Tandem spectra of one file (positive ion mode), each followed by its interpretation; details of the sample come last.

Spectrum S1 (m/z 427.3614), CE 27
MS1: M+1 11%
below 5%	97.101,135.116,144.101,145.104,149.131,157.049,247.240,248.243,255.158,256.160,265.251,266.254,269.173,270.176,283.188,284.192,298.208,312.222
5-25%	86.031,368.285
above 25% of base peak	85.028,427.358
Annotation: Composition C25H48NO4+; not identified further. Likely class: Fatty Acyls. The selected precursor is its M+1 isotope peak. Estimated probability 0.98. Observed at 213 s.

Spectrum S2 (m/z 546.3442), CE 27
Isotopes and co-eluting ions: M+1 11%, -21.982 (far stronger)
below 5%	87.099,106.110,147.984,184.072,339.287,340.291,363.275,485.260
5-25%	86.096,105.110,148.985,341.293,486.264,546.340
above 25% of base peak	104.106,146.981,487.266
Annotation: Best ion formula, uncertain: C26H52NNaO7P+. The selected precursor is its M+2 isotope peak. Observed at 219 s.

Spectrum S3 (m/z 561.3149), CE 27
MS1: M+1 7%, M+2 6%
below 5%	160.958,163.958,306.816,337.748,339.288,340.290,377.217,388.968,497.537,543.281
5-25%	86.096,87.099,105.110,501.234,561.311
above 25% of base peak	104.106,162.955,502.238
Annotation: Likely the lipid LPC 18:1 (C26H52NO7P, [M+K]+). The selected precursor is its M+1 isotope peak. Estimated probability 0.83. Observed at 215 s.

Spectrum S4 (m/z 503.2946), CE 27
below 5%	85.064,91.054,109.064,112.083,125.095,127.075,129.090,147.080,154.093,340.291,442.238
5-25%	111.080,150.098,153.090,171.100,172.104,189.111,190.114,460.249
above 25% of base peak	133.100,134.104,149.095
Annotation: Likely the lipid LPE 18:1 (C23H46NO7P, [M+Na]+). The selected precursor is its M+1 isotope peak. Estimated probability 0.75. The spectrum may be mixed. Observed at 222 s.

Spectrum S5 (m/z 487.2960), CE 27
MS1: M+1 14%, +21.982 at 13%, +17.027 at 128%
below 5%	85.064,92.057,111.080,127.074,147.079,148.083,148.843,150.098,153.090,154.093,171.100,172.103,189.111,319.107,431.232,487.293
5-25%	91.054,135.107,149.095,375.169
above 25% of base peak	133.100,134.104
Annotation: Candidate ion formulas, none certain: C31H39N2O3+, score 0.48. Small ions: 149.095 C10H13O+, 133.100 C10H13+, 91.054 C7H7+. Observed at 218 s.

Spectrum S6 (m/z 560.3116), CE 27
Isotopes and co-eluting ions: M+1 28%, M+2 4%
5-25%	86.096 [C5H12N+],339.287 [C21H39O3+],560.307 [C26H52KNO7P+ (precursor)]
above 25% of base peak	104.106 [C5H14NO+],162.955 [C2H5KO4P+],501.234 [C23H43KO7P+ (C3H9N lost)]
Annotation: Likely the lipid LPC 18:1 (C26H52NO7P, [M+K]+). Estimated probability 0.87. Observed at 215 s.

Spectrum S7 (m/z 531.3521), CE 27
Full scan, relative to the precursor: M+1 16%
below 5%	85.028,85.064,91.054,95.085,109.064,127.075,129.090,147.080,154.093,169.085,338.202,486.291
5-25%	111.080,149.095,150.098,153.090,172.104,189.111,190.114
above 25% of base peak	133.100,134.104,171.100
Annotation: Ion C31H48NO6+, likely [M+NH4]+ of C31H44O6; structure open. Likely class: Benzene and substituted derivatives. The selected precursor is its M+1 isotope peak. Estimated probability 0.82. Observed at 223 s.

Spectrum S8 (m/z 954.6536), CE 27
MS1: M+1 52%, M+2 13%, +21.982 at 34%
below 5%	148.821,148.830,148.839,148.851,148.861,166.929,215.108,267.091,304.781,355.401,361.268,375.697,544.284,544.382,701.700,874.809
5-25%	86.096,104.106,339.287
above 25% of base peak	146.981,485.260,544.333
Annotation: Small ions: 104.106 C5H14NO+, 86.096 C5H12N+. Commonly read as 104.106 (choline), though other structures fit. Observed at 212 s.

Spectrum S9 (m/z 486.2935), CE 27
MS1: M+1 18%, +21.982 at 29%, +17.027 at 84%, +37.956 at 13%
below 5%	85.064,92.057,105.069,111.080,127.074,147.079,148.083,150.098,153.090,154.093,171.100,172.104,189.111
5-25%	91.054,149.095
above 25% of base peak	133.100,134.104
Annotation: [M+H]+ of C29H40O6; best candidate, uncertain: CCCc1ccc(C2OC(C(O)CO)C3OC(c4ccc(CCC)cc4)OC(CCC)C3O2)cc1. Likely class: Benzene and substituted derivatives. The selected precursor is its M+1 isotope peak. Estimated probability 0.69. Observed at 224 s.

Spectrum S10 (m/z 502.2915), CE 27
below 5%	85.064,91.054,93.069,109.064,120.965,125.095,127.075,129.090,135.080,147.080,164.007,337.199,339.287,441.235,502.287 [C23H46NNaO7P+ (precursor)]
5-25%	111.080 [C7H11O+],153.090 [C9H13O2+],171.100 [C9H15O3+],189.111 [C9H17O4+],459.245 [C21H41NaO7P+ (C2H5N lost)]
above 25% of base peak	133.100 [C10H13+],149.095 [C10H13O+]
Annotation: Ion C23H46NNaO7P+, likely [M+Na]+ of C23H46NO7P; structure open. Likely class: Glycerophospholipids. A better scan would help confirm this. Estimated probability 0.92. The spectrum may be mixed. Observed at 221 s.

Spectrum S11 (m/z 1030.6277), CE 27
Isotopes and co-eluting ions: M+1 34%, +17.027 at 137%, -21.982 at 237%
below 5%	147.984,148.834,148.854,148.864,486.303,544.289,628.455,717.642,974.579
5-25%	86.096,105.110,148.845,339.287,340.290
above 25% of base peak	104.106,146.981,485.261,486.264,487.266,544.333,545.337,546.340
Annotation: Small ions: 104.106 C5H14NO+, 86.096 C5H12N+. Commonly read as 104.106 (choline), though other structures fit. Observed at 220 s.

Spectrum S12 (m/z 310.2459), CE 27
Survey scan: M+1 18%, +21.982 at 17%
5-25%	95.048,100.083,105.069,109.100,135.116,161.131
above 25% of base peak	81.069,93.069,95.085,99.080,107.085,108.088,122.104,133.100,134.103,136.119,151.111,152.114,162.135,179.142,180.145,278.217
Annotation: Composition C19H33O3+; not identified further. The selected precursor is its M+1 isotope peak. Observed at 221 s.

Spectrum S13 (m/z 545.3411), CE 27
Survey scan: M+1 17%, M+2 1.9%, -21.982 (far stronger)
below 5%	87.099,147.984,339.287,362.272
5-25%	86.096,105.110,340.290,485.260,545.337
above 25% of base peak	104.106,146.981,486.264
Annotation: Composition C26H52NNaO7P+; not identified further. The selected precursor is its M+1 isotope peak. Observed at 219 s.

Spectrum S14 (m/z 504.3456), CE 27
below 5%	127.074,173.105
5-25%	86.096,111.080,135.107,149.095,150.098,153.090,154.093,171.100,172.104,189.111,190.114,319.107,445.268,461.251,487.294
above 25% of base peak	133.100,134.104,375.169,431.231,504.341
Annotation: Composition C26H51NO6P+; not identified further. This ion alone may not settle the call. The spectrum may be mixed. Observed at 219 s.

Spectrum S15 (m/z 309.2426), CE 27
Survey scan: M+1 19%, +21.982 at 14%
5-25%	91.054 [C7H7+],95.049 [C6H7O+],105.069 [C8H9+],109.101 [C8H13+],119.085 [C9H11+ (C10H22O3 lost)],125.095 [C8H13O+ (C11H20O2 lost)],147.116 [C11H15+ (C8H18O3 lost)],149.132 [C11H17+ (C8H16O3 lost)],161.131 [C12H17+ (C7H16O3 lost)],165.126 [C11H17O+ (C8H16O2 lost)],171.116
above 25% of base peak	81.069 [C6H9+],93.069 [C7H9+],95.085 [C7H11+],99.080 [C6H11O+],107.085 [C8H11+],121.100 [C9H13+ (C10H20O3 lost)],133.100 [C10H13+ (C9H20O3 lost)],135.116 [C10H15+ (C9H18O3 lost)],151.111 [C10H15O+ (C9H18O2 lost)],179.142 [C12H19O+ (C7H14O2 lost)],277.214 [C18H29O2+ (CH4O lost)]
Annotation: Likely the lipid FA 18:3;O methyl ester (C19H32O3, [M+H]+). Estimated probability 0.74. Observed at 217 s.

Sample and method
Sample origin: Helicoverpa armigera
Acquired on: Thermo Fusion Tribrid Orbitrap
Method: positive mode
Treatment: artificial diet (control)
Medium: artificial diet
Time: late response (48 h)
Material: whole larvae
Sample metadata: sample source: Late
Study: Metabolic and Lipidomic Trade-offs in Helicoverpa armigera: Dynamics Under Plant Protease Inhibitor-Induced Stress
